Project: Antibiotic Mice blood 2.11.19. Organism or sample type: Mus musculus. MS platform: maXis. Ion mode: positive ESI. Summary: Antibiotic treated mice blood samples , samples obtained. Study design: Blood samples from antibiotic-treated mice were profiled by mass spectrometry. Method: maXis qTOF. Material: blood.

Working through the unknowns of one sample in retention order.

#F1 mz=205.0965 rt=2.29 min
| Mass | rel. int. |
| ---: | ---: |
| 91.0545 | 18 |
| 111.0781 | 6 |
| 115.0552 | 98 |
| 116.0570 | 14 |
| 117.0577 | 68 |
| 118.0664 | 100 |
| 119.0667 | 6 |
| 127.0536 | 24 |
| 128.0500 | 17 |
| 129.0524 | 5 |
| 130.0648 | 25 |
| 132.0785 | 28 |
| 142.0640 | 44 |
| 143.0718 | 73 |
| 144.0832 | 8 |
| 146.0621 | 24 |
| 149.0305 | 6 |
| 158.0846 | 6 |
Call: The ion is C11H13N2O2+.
Fragment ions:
- 143.0718: C10H9N+•
- 142.0640: C10H8N+
- 130.0648: C9H8N+
- 128.0500: C9H6N+
- 127.0536: C10H7+
- 117.0577: C8H7N+•
- 91.0545: C7H7+

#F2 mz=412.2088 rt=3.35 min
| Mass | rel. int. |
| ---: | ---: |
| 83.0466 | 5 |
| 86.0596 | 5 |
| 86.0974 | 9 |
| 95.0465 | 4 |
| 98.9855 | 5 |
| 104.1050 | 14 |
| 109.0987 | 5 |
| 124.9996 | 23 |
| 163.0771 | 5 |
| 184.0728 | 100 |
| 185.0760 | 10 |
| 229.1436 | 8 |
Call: A weak lead: LPC 9:1;O, C17H34NO8P, [M+H]+.
Fragment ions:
- 229.1436: C12H21O4+
- 124.9996: C2H6O4P+
- 86.0596: C4H8NO+

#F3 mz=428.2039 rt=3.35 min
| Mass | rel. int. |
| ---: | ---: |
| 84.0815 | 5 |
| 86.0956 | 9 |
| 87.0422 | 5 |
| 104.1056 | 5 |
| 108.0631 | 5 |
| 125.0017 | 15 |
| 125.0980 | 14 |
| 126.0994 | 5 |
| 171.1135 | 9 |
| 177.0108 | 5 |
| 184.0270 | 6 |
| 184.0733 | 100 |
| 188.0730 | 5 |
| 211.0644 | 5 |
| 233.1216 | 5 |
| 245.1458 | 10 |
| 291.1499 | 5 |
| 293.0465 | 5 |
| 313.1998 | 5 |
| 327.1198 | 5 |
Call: Likely the lipid LPC 9:1;O2 (C17H34NO9P, [M+H]+).
Fragment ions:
- 327.1198: C12H24O8P+
- 104.1056: C5H14NO+
- 86.0956: C5H12N+
- 84.0815: C5H10N+

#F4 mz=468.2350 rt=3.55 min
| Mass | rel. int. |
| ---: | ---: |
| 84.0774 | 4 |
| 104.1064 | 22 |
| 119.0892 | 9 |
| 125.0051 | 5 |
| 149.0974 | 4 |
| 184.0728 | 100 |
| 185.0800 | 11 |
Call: A weak lead: LPC 12:2;O2, C20H38NO9P, [M+H]+.
Fragment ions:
- 185.0800: C9H13O4+
- 104.1064: C5H14NO+

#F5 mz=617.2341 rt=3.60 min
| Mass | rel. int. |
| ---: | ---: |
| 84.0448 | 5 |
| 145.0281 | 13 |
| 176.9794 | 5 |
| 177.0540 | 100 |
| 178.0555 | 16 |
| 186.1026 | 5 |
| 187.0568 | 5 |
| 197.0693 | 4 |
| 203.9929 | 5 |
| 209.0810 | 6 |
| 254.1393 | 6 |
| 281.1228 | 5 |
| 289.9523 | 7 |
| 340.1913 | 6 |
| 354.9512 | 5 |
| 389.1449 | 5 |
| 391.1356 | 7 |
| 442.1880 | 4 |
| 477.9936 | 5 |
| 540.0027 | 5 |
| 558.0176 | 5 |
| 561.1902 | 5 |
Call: C30H37N2O12+; most likely C30H36N2O12 as [M+H]+. No structure assigned. A better scan would help confirm this.
Fragment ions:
- 389.1449: C17H25O10+
- 340.1913: C21H26NO3+
- 281.1228: C11H21O8+
- 254.1393: C13H20NO4+
- 209.0810: C11H13O4+
- 197.0693: C12H9N2O+
- 177.0540: C10H9O3+
- 145.0281: C9H5O2+
- 84.0448: C4H6NO+
Possible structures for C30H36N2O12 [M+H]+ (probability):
- COc1cc(C=CC(=O)NCCCCNC(=O)C=Cc2ccc(OC3OC(C(=O)O)C(O)C(O)C3O)c(OC)c2)ccc1O (in silico) (16%)
- other (84%)

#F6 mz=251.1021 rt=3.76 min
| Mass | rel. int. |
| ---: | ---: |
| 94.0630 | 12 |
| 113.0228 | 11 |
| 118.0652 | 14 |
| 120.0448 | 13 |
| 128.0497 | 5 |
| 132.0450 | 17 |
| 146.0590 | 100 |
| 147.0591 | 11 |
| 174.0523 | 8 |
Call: [M+H]+ of C12H14N2O4, probably 2-acetamido-4-(2-aminophenyl)-4-oxobutanoic acid, CC(=O)NC(CC(=O)c1ccccc1N)C(=O)O.
Fragment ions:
- 146.0590: C9H8NO+
- 132.0450: C8H6NO+
- 128.0497: C9H6N+
- 120.0448: C7H6NO+ (piece *C(=O)c1ccccc1N)
- 118.0652: C8H8N+
- 113.0228: C5H5O3+
Possible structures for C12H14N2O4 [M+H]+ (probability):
- 2-acetamido-4-(2-aminophenyl)-4-oxobutanoic acid, CC(=O)NC(CC(=O)c1ccccc1N)C(=O)O (82%)
- other (18%)

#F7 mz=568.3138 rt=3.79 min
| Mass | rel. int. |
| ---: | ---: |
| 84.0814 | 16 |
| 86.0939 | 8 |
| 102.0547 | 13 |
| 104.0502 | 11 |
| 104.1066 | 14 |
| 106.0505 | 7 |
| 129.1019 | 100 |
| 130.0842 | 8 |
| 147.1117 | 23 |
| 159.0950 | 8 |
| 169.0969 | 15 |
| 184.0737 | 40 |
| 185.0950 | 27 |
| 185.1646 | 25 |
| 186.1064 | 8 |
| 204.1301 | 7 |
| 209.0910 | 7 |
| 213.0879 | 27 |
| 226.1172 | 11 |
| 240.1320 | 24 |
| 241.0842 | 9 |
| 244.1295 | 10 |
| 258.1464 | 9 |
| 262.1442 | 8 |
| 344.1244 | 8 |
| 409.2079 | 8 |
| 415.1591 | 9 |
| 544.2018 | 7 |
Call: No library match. No formula scored well. Low-mass fragments fit 147.1117 C6H15N2O2+, 106.0505 C3H8NO3+, 104.1066 C5H14NO+, 104.0502 C7H6N+, 102.0547 C4H8NO2+, 84.0814 C5H10N+. Often a marker: 84.0814 (lysine or pipecolate immonium); isomers are possible.

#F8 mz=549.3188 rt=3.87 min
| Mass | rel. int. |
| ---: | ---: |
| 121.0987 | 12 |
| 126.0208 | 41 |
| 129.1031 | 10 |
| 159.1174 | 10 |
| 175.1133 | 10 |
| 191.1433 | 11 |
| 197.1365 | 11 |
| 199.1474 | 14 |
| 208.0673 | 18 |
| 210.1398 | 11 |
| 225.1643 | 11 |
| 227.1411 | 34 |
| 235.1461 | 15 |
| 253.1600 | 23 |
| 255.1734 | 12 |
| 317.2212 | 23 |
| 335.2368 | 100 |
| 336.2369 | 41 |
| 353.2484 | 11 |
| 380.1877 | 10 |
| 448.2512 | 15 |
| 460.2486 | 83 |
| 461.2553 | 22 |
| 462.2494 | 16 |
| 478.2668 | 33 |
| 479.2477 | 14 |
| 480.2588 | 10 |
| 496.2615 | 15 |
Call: Tentative composition C26H49N2O8S+. This ion alone may not settle the call.
Fragment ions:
- 480.2588: C22H42NO8S+
- 462.2494: C22H40NO7S+
- 461.2553: C23H41O7S+
- 460.2486: C26H38NO4S+
- 448.2512: C25H38NO4S+
- 336.2369: C16H34NO6+
- 255.1734: C18H23O+
- 253.1600: C15H25OS+
- 227.1411: C16H19O+
- 225.1643: C17H21+
- 210.1398: C16H18+•
- 199.1474: C15H19+
- 197.1365: C12H21S+
- 191.1433: C13H19O+
- 175.1133: C9H19OS+
- 159.1174: C12H15+

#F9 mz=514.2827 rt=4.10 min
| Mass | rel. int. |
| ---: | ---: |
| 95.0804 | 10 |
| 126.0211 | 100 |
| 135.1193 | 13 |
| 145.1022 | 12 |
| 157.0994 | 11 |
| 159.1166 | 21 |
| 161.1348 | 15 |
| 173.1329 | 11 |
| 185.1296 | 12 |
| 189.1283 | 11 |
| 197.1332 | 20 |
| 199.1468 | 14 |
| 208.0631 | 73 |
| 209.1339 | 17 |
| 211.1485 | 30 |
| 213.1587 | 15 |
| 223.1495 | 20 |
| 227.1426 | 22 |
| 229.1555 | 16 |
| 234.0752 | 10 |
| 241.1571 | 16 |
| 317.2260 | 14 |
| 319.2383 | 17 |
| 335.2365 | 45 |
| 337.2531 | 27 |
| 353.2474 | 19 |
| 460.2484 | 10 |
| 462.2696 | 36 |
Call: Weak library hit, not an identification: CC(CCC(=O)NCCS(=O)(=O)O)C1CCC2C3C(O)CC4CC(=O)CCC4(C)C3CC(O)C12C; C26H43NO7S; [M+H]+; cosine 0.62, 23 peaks. No formula scored well. Low-mass fragments fit 173.1329 C13H17+, 159.1166 C12H15+.

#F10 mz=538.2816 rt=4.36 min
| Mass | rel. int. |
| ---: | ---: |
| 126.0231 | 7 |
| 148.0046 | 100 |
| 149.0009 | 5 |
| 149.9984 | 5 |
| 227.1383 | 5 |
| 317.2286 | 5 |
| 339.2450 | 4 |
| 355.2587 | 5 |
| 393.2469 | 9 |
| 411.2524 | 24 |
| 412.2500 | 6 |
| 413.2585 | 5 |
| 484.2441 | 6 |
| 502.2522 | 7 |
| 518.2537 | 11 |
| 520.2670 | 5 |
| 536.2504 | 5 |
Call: The ion is C26H45NNaO7S+.

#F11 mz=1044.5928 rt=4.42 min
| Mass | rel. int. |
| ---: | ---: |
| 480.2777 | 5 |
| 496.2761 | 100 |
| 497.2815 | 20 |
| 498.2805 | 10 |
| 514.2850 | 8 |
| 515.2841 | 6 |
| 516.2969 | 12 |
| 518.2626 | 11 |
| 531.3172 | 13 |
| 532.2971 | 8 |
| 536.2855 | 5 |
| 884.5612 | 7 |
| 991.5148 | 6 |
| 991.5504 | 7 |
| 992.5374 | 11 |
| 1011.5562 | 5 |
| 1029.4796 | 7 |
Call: Tentative composition C52H90N3O14S2+. This ion alone may not settle the call.
Fragment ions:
- 992.5374: C52H84N2O12S2+•
- 991.5504: C49H87N2O14S2+

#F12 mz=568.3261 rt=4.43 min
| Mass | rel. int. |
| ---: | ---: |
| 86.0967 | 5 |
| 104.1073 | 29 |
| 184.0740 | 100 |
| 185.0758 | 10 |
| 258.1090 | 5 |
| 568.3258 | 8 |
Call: A weak lead: PC 18:1;O2, C26H50NO10P, [M+H]+.
Fragment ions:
- 568.3258: precursor
- 258.1090: C8H21NO6P+
- 104.1073: C5H14NO+
- 86.0967: C5H12N+

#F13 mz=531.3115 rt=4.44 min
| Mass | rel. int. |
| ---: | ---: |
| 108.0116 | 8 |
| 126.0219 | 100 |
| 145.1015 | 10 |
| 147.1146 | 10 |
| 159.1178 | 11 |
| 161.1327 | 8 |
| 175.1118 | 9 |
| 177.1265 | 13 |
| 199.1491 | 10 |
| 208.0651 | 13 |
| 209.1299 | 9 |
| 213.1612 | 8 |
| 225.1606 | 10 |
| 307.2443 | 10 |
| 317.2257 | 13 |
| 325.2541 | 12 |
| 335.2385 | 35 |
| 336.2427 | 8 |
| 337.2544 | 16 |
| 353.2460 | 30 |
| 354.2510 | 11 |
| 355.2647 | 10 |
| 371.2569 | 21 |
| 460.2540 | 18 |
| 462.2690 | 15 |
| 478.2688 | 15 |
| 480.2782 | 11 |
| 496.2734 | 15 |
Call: Tentative composition C26H47N2O7S+.
Fragment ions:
- 496.2734: C26H42NO6S+
- 371.2569: C24H35O3+
- 355.2647: C21H39O2S+
- 337.2544: C21H37OS+
- 335.2385: C21H35OS+
- 325.2541: C20H37OS+
- 307.2443: C20H35S+
- 209.1299: C8H21N2O2S+
- 208.0651: C10H12N2OS+•
- 177.1265: C12H17O+
- 175.1118: C12H15O+
- 161.1327: C12H17+
- 145.1015: C11H13+
- 126.0219: C2H8NO3S+
- 108.0116: C2H6NO2S+
Possible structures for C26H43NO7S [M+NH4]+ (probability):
- CC(CCC(=O)NCCS(=O)(=O)O)C1CCC2C3C(=O)C(O)C4CC(O)CCC4(C)C3CCC12C (in silico) (14%)
- other (86%)

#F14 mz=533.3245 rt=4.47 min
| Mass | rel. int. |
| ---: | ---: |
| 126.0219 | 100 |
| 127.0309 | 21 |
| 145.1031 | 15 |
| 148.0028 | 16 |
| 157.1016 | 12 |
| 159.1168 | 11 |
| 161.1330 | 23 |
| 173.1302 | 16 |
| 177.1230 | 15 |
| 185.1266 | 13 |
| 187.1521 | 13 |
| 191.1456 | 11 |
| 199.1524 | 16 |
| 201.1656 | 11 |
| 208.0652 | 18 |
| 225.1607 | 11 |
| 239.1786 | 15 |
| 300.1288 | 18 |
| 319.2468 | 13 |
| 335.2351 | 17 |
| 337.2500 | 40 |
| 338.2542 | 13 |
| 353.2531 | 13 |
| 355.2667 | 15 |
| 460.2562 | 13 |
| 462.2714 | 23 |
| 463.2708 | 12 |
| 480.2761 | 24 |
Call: Tentatively taurohyocholic acid, CC(CCC(=O)NCCS(=O)(=O)O)C1CCC2C3C(O)C(O)C4CC(O)CCC4(C)C3CCC12C or a related isomer (C26H45NO7S, [M+NH4]+). Likely class: Steroids and steroid derivatives.
Fragment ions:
- 480.2761: C26H42NO5S+
- 463.2708: C23H43O7S+
- 460.2562: C22H40N2O6S+•
- 355.2667: C21H39O2S+
- 353.2531: C17H37O7+
- 319.2468: C17H35O5+
- 300.1288: C13H20N2O6+•
- 239.1786: C18H23+
- 208.0652: C10H12N2OS+•
- 201.1656: C12H25S+
- 191.1456: C10H23OS+
- 187.1521: C11H23S+
- 185.1266: C9H17N2O2+
- 177.1230: C7H17N2O3+
- 161.1330: C12H17+
- 159.1168: C12H15+
- 157.1016: C12H13+
- 145.1031: C8H17S+
- 126.0219: C2H8NO3S+
Possible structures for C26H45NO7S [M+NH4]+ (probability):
- taurohyocholic acid, CC(CCC(=O)NCCS(=O)(=O)O)C1CCC2C3C(O)C(O)C4CC(O)CCC4(C)C3CCC12C (30%)
- CC(CCC(=O)NCCS(=O)(=O)O)C1CCC2C3(O)CCC4CC(O)CCC4(C)C3CC(O)C12C (15%)
- CC(CCC(=O)NCCS(=O)(=O)O)C1CCC2(O)C3C(O)CC4CC(O)CCC4(C)C3CCC12C (5%)
- CC(CCC(=O)NCCS(=O)(=O)O)C1CCC2C3C(O)CC4CC(O)CCC4(C)C3(O)CCC12C (4%)
- other (46%)

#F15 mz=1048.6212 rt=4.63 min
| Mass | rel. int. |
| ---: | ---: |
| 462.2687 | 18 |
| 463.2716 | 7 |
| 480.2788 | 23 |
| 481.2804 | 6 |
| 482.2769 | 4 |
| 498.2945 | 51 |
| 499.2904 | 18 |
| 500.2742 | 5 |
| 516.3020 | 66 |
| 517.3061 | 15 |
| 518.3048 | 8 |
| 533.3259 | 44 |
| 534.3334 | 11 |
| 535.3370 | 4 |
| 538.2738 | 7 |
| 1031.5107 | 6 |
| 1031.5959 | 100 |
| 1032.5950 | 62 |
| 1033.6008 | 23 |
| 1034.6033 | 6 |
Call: Tentative composition C52H94N3O14S2+. This ion alone may not settle the call.
Fragment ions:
- 1032.5950: C52H92N2O14S2+•

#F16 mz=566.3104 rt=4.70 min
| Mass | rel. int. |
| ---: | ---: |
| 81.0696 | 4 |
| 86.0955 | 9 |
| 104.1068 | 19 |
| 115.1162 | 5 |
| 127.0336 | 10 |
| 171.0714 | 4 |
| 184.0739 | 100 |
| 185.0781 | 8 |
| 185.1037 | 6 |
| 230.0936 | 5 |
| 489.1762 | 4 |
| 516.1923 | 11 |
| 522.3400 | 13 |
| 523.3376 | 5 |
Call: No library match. No formula scored well. Low-mass fragments fit 104.1068 C5H14NO+, 86.0955 C5H12N+. Often a marker: 104.1068 (choline); isomers are possible.

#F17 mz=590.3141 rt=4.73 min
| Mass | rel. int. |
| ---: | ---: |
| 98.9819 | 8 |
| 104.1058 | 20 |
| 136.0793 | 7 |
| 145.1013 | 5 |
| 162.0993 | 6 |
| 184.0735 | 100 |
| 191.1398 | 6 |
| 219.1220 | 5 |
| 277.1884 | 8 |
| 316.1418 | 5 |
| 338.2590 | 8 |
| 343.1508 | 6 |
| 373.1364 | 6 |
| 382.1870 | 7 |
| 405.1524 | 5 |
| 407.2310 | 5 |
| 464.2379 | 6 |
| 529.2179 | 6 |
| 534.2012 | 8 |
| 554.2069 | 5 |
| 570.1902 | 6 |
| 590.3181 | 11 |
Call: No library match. No formula scored well. Low-mass fragments fit 145.1013 C11H13+, 104.1058 C5H14NO+. Often a marker: 104.1058 (choline); isomers are possible.

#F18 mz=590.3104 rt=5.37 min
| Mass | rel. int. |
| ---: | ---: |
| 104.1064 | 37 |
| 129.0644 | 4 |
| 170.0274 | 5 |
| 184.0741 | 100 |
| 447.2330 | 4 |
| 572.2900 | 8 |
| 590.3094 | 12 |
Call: Tentative composition C28H49NO10P+.
Fragment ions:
- 590.3094: precursor
- 447.2330: C18H40O10P+
- 104.1064: C5H14NO+
Possible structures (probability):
- 2-(prostaglandin G2)-glycero-3-phosphocholine, CCCCCC(C=CC1C2CC(OO2)C1CC=CCCCC(=O)OC(CO)COP(=O)([O-])OCC[N+](C)(C)C)OO as [M+H-H2O]+ (7%)
- CCC=CCC(O)C=CC1C2CC(OO2)C1CC=CCCCC(=O)OC(CO)COP(=O)([O-])OCC[N+](C)(C)C as [M+H]+ (in silico) (4%)
- other (89%)

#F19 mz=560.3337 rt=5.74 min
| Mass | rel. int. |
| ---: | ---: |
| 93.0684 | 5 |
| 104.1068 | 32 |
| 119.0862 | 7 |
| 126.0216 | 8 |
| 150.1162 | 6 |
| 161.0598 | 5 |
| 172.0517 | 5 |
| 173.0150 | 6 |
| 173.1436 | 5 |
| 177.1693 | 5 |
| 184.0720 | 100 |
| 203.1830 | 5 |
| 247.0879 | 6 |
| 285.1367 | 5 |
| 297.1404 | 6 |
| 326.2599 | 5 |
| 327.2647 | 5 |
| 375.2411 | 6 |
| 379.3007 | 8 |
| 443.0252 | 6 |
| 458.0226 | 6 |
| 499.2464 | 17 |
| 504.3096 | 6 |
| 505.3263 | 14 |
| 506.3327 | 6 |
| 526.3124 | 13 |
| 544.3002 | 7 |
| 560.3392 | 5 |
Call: Tentative composition C28H51NO8P+. Likely class: Glycerophospholipids.
Fragment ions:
- 560.3392: precursor
- 544.3002: C27H47NO8P+
- 505.3263: C26H50O7P+
- 504.3096: C25H47NO7P+
- 379.3007: C27H39O+
- 161.0598: C10H9O2+
- 119.0862: C9H11+
- 104.1068: C5H14NO+
